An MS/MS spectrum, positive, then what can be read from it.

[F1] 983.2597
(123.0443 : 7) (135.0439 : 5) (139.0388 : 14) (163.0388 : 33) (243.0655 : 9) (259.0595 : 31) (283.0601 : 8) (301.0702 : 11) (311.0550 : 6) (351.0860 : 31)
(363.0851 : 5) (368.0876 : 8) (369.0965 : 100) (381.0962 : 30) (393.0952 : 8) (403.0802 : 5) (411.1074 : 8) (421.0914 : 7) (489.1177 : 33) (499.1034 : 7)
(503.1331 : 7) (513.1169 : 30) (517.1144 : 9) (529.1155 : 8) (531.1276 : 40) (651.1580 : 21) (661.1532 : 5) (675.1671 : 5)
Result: Likely formula C50H46O21 ([M+H]+, ion C50H47O21+). Observed at 236 s.

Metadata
Organism: Larix laricina
Acquired on: Orbitrap Fusion
Material: stem
Setting: botanical garden, adult live plants
Title: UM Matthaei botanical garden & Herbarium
Tags: Plant peptides
